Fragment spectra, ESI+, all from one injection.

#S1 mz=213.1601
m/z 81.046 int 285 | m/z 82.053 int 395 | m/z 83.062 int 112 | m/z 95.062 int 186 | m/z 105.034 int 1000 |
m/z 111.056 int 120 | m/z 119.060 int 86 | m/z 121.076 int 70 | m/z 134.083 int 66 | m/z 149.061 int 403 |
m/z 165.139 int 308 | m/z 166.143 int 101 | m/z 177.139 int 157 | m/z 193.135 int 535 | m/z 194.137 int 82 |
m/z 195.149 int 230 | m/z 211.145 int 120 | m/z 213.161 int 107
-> Precursor loses H2O to 195.149, 2 H2O to 177.139. Best ion formula, uncertain: C11H21N2O2+. Eluted at 130 s.

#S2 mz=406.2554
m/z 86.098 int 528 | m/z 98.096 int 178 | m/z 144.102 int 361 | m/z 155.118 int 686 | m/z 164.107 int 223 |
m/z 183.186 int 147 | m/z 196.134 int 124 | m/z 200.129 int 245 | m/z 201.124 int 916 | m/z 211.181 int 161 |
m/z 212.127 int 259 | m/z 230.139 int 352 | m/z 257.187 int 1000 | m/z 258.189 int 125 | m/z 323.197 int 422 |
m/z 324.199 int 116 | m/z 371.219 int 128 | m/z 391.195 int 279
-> Precursor loses H2O + NH3 to 371.219. Best ion formula, uncertain: C18H36N3O7+. Eluted at 164 s.

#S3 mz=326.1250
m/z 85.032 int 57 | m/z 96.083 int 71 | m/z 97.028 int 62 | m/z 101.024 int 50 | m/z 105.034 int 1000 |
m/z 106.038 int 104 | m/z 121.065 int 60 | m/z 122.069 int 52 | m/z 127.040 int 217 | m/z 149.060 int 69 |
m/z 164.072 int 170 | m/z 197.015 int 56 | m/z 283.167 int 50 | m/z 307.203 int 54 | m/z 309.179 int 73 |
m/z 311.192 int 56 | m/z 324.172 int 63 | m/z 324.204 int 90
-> Precursor loses C6H10O5 to 164.072. Eluted at 164 s.

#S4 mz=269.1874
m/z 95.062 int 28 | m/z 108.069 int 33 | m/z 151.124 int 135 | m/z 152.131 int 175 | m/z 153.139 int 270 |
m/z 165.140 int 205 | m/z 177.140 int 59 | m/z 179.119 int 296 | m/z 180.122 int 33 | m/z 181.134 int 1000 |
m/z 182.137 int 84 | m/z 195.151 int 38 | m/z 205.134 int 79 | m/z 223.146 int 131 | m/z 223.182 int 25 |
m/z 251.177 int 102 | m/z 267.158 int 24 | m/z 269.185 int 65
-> Precursor loses H2O to 251.177, C2H6O to 223.146. Low-mass fragments fit 151.124 C9H15N2+. Formula candidates: C14H25N2O3+ (85% of fragment height). The first would be C14H24N2O3 as [M+H]+. Eluted at 181 s.

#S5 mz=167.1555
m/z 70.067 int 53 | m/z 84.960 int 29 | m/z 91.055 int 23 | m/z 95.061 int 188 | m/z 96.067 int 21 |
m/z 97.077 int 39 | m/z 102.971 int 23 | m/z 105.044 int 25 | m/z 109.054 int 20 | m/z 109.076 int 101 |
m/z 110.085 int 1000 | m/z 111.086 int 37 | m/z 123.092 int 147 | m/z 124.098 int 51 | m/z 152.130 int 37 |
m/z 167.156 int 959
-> Low-mass fragments fit 70.067 C4H8N+. Formula candidates: C10H19N2+ (75% of fragment height). The first would be C10H18N2 as [M+H]+. Eluted at 184 s.

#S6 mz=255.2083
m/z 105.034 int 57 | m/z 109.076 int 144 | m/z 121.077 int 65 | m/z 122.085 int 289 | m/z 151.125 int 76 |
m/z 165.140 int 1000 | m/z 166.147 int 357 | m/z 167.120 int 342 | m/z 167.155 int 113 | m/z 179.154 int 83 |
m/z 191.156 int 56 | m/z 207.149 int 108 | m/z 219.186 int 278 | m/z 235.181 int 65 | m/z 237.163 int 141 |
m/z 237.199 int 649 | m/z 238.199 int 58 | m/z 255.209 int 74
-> Precursor loses H2O to 237.199, 2 H2O to 219.186. Low-mass fragments fit 151.125 C9H15N2+. Formula candidates: C14H27N2O2+ (86% of fragment height). Eluted at 186 s.

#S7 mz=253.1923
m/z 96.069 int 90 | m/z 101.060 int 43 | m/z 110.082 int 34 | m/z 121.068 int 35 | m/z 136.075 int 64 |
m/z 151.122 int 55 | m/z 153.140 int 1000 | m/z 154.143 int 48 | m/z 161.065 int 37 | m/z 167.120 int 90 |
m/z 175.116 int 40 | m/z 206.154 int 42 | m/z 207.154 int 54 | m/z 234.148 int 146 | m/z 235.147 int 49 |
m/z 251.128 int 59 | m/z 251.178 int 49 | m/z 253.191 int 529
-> Formula candidates: C14H25N2O2+ (61% of fragment height). Eluted at 197 s.

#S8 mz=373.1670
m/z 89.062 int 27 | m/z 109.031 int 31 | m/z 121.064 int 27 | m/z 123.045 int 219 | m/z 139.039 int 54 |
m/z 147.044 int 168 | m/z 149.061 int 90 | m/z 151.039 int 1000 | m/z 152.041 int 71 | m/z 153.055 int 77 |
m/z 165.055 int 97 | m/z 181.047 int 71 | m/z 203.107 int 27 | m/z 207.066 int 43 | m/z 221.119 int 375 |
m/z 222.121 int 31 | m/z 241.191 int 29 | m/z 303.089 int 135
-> Ion C21H25O6+, likely [M+H]+ of C21H24O6; structure open. Eluted at 210 s.

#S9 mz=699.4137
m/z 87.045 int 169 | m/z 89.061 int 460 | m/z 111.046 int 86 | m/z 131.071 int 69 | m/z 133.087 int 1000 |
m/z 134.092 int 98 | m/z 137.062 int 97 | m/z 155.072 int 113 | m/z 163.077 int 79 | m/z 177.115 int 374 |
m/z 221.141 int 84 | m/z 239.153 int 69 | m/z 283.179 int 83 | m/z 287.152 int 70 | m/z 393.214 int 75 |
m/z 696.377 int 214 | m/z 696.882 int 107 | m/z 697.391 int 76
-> Low-mass fragments fit 89.061 C4H9O2+, 87.045 C4H7O2+. Often a marker: 89.061 (polyethylene glycol unit); isomers are possible. Eluted at 240 s.

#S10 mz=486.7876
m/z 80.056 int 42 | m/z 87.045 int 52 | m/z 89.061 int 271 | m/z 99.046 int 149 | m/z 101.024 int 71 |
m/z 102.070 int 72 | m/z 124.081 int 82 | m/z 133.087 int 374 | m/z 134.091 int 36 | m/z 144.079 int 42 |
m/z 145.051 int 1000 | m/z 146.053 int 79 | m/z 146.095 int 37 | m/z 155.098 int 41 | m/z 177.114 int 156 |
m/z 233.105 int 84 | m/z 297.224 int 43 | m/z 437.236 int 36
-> Low-mass fragments fit 89.061 C4H9O2+, 87.045 C4H7O2+. Often a marker: 89.061 (polyethylene glycol unit); isomers are possible. Eluted at 242 s.

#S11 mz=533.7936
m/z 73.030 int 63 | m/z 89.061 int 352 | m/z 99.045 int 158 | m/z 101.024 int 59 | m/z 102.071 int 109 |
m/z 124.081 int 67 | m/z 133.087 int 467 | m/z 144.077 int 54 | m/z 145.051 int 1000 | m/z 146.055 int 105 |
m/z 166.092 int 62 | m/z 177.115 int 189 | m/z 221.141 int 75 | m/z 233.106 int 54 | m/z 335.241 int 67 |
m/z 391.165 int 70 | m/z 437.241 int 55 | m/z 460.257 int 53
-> Low-mass fragments fit 89.061 C4H9O2+, 73.030 C3H5O2+. Often a marker: 89.061 (polyethylene glycol unit); isomers are possible. Eluted at 247 s.

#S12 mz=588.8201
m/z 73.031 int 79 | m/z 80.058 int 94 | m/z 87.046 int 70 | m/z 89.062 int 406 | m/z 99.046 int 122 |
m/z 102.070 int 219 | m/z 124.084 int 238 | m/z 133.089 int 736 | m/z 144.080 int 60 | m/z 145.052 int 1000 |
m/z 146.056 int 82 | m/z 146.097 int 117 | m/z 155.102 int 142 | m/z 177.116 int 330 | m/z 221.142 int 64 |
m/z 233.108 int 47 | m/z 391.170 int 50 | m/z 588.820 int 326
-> Low-mass fragments fit 99.046 C5H7O2+, 89.062 C4H9O2+, 87.046 C4H7O2+. Often a marker: 89.062 (polyethylene glycol unit); isomers are possible. Eluted at 252 s.

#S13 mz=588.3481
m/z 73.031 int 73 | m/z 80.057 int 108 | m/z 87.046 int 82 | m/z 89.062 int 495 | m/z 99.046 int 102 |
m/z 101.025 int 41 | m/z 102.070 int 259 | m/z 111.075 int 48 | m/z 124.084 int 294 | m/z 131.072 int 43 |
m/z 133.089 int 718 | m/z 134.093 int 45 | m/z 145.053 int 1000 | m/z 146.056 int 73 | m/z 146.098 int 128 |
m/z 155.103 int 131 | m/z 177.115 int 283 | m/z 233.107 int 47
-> Low-mass fragments fit 146.098 C10H12N+, 99.046 C5H7O2+, 89.062 C4H9O2+. Often a marker: 89.062 (polyethylene glycol unit); isomers are possible. Eluted at 253 s.

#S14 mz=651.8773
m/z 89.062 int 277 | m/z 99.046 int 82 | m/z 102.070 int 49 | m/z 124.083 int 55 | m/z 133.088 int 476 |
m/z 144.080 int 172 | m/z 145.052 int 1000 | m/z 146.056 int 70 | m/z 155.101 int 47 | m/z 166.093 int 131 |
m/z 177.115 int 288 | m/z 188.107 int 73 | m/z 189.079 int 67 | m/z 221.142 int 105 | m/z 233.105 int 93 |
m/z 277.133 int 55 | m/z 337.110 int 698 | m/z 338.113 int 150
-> Low-mass fragments fit 99.046 C5H7O2+, 89.062 C4H9O2+. Often a marker: 89.062 (polyethylene glycol unit); isomers are possible. Eluted at 256 s.

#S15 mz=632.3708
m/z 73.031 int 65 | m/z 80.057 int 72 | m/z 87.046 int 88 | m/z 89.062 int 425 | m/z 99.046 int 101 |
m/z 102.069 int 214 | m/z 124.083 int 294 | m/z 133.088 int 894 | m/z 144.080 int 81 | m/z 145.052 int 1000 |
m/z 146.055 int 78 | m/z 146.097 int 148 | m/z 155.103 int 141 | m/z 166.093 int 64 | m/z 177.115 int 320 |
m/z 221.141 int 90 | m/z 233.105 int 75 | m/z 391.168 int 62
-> Low-mass fragments fit 89.062 C4H9O2+, 87.046 C4H7O2+. Often a marker: 89.062 (polyethylene glycol unit); isomers are possible. Eluted at 256 s.

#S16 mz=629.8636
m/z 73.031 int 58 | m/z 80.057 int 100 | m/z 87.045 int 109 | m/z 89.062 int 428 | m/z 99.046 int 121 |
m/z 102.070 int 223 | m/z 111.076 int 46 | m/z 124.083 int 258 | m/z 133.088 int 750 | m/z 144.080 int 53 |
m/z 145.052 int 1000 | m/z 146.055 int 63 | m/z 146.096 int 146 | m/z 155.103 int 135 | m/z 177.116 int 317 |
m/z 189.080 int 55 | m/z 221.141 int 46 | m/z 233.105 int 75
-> Low-mass fragments fit 99.046 C5H7O2+, 89.062 C4H9O2+, 87.045 C4H7O2+. Often a marker: 89.062 (polyethylene glycol unit); isomers are possible. Eluted at 257 s.

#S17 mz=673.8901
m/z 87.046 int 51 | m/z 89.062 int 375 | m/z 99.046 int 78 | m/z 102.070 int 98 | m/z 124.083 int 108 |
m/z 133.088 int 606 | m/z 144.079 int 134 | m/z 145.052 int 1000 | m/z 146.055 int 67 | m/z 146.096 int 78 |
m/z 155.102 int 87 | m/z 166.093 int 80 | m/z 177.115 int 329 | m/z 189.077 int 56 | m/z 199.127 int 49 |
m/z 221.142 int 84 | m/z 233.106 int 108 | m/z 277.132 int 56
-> Low-mass fragments fit 89.062 C4H9O2+, 87.046 C4H7O2+. Often a marker: 89.062 (polyethylene glycol unit); isomers are possible. Eluted at 259 s.

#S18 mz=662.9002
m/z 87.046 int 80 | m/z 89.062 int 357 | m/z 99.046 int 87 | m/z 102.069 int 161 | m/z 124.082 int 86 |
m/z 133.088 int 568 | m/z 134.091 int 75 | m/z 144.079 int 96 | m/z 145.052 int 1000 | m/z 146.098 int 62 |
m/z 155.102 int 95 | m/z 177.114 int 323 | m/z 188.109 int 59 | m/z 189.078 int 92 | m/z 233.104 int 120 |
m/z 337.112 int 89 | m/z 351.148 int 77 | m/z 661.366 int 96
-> Low-mass fragments fit 99.046 C5H7O2+, 89.062 C4H9O2+, 87.046 C4H7O2+. Often a marker: 89.062 (polyethylene glycol unit); isomers are possible. Eluted at 260 s.

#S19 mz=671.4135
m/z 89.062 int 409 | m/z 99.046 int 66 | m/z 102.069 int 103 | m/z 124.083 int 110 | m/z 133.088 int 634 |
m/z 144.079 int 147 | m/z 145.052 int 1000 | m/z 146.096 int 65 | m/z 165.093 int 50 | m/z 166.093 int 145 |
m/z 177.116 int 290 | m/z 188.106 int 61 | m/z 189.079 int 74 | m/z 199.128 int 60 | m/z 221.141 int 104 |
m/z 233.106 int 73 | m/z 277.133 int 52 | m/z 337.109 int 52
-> Best ion formula, uncertain: C35H55N6O7+. This spectrum alone may not be enough to confirm it. Eluted at 260 s.
Structure candidates for C35H54N6O7 [M+H]+, most likely first: CC(C)CC(NC(=O)C(Cc1ccccc1)NC(=O)C1CCCN1C(=O)C1CCCN1C(=O)C(NC(=O)C(N)C(C)C)C(C)C)C(=O)O, p=13%; none of these, p=87%

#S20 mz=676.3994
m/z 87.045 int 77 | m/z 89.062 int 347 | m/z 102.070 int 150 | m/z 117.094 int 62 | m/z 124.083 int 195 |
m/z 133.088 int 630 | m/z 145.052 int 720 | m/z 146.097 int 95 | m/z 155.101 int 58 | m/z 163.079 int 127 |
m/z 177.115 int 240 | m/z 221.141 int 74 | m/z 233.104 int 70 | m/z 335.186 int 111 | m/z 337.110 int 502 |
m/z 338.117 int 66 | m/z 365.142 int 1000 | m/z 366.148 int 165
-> Low-mass fragments fit 89.062 C4H9O2+, 87.045 C4H7O2+. Often a marker: 89.062 (polyethylene glycol unit); isomers are possible. Eluted at 261 s.

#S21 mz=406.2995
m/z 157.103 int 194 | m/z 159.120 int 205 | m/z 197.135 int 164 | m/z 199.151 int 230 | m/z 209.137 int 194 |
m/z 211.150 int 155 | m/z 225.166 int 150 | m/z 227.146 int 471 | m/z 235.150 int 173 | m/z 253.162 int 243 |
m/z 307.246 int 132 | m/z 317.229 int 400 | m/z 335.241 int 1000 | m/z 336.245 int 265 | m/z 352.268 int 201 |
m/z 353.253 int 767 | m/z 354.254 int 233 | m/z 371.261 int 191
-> Precursor loses H2O + NH3 to 371.261, 3 H2O to 352.268. Tentatively CC(CCC(N)=O)C1CCC2C3C(O)CC4CC(O)CCC4(C)C3CC(=O)C12C (C24H39NO4, [M+H]+). Likely class: Steroids and steroid derivatives. Eluted at 269 s.
Structure candidates for C24H39NO4 [M+H]+, most likely first: CC(CCC(N)=O)C1CCC2C3C(O)CC4CC(O)CCC4(C)C3CC(=O)C12C, p=52%; none of these, p=48%

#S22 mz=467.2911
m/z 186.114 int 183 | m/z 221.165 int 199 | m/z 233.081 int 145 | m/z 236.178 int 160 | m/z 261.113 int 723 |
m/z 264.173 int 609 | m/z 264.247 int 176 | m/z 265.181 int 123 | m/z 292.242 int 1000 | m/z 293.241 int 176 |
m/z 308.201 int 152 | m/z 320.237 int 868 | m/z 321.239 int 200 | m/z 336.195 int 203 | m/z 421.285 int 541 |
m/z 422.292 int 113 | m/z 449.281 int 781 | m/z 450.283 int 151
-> Precursor loses H2O to 449.281, CH2O2 to 421.285. Best ion formula, uncertain: C23H39N4O6+. Eluted at 271 s.

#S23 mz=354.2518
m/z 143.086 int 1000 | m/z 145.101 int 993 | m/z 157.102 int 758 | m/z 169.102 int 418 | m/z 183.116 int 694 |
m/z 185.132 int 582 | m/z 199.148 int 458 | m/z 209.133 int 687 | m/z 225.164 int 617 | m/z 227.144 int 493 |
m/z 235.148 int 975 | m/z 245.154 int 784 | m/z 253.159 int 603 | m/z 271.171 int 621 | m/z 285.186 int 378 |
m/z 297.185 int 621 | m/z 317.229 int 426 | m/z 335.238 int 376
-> Formula candidates: C22H32N3O+ (96% of fragment height). The first would be C22H31N3O as [M+H]+. Eluted at 294 s.

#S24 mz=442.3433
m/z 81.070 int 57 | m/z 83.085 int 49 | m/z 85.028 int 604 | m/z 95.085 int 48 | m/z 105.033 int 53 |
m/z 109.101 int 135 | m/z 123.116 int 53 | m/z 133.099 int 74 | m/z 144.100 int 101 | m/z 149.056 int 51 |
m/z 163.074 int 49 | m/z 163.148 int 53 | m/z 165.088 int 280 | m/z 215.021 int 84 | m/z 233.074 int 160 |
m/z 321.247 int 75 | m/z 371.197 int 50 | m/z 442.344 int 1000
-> Low-mass fragments fit 83.085 C6H11+. Eluted at 347 s.

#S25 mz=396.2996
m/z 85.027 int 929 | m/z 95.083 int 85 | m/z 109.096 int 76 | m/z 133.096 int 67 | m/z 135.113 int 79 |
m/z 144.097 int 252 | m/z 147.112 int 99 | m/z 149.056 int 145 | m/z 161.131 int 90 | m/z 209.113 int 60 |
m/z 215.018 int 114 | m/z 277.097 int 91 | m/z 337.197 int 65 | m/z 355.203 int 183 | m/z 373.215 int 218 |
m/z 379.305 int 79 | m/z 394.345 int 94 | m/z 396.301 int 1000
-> Low-mass fragments fit 147.112 C6H15N2O2+. Eluted at 375 s.

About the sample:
Species: Homo sapiens
MS platform: maXis
Preparation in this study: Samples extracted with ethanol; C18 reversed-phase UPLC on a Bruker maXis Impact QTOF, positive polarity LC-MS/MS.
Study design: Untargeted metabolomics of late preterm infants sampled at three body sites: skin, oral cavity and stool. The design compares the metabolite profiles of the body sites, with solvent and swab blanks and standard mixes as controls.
Method: C18 RP-UPLC maXis Impact positive mode
Clinical group: healthy late preterm infant
Material: feces
Tags: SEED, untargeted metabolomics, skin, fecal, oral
